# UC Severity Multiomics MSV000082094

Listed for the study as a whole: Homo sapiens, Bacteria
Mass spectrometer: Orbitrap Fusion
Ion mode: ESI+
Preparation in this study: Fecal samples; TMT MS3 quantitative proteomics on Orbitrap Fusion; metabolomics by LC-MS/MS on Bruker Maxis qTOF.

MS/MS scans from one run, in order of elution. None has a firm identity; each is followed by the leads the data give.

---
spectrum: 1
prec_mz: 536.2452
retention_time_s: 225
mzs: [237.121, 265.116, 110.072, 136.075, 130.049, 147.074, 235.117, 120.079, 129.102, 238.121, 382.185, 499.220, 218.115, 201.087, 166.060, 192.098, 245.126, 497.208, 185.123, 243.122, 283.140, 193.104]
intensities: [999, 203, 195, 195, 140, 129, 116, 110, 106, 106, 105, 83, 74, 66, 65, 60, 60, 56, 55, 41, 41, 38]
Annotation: By mass alone: 130.049 C5H8NO3+, 129.102 C6H13N2O+.

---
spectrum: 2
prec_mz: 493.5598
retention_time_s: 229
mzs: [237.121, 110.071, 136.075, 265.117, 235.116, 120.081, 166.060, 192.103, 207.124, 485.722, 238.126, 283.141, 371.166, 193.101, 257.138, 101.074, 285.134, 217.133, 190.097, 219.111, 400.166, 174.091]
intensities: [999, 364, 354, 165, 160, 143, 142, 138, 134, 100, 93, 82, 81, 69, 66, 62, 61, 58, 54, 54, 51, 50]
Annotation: By mass alone: 136.075 C8H10NO+, 120.081 C8H10N+, 110.071 C5H8N3+. Often a marker: 136.075 (tyrosine immonium), 110.071 (histidine immonium); isomers are possible.

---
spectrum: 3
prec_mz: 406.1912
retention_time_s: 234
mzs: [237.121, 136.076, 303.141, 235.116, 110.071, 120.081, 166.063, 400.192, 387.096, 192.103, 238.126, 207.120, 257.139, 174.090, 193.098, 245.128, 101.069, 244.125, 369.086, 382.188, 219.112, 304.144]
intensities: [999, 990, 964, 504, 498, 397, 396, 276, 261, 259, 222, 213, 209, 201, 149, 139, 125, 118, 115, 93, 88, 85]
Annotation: By mass alone: 120.081 C8H10N+, 110.071 C5H8N3+. Often a marker: 120.081 (phenylalanine immonium), 110.071 (histidine immonium); isomers are possible.

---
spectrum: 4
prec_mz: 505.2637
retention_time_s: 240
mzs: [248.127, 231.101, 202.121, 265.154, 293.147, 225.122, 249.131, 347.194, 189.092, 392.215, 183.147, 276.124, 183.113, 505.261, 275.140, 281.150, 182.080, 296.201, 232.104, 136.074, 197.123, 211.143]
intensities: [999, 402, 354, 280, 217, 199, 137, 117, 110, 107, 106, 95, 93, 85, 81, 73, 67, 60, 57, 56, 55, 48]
assignment: ["C14H18NO3+", "C14H15O3+", "C11H14N4+•", "C14H21N2O3+", "C15H21N2O4+", "C11H17N2O3+", null, null, null, "C20H30N3O5+ (C5H7NO2 lost)", null, null, "C9H15N2O2+", "precursor", null, "C14H21N2O4+", "C9H12NO3+", "C20H26NO+", null, null, "C5H17N4O4+", "C11H19N2O2+"]
Annotation: Ion C25H37N4O7+, likely [M+H]+ of C25H36N4O7; structure open.
Chance of each structure for C25H36N4O7 [M+H]+: 11% CC(=O)NC(C)C(=O)NC1C(=O)NC(C(C)C)C(=O)NC(C(=O)O)Cc2ccc(cc2)OC1C(C)C (in silico) | 89% not listed

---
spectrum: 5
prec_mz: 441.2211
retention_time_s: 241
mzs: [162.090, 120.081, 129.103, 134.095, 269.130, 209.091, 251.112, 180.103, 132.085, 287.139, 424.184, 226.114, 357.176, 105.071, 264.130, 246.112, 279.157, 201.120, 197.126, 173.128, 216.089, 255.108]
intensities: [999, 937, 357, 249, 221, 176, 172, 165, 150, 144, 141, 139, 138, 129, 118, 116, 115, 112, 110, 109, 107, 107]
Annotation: By mass alone: 134.095 C9H12N+, 129.103 C6H13N2O+, 120.081 C8H10N+. Often a marker: 120.081 (phenylalanine immonium); isomers are possible.

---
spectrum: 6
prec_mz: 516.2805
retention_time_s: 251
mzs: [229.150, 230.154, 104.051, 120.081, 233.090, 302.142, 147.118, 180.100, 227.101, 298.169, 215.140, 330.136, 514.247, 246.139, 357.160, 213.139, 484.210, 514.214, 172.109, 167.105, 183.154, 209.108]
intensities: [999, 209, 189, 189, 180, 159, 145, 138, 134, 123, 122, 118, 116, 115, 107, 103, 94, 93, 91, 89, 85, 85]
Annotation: By mass alone: 120.081 C8H10N+. Often a marker: 120.081 (phenylalanine immonium); isomers are possible.

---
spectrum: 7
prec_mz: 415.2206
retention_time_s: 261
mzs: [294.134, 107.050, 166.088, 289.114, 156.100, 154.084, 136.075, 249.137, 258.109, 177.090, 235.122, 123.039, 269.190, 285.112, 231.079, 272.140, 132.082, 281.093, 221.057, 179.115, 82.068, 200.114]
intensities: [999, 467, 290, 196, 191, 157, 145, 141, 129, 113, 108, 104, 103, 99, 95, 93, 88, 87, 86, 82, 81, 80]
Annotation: No confident match or formula.

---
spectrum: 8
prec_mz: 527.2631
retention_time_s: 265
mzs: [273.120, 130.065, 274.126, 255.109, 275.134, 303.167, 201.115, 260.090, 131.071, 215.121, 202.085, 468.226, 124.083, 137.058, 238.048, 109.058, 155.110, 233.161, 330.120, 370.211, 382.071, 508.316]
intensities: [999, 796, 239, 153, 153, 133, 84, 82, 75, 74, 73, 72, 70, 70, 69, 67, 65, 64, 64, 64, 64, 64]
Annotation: By mass alone: 130.065 C9H8N+. Often a marker: 130.065 (indole methylene); isomers are possible.
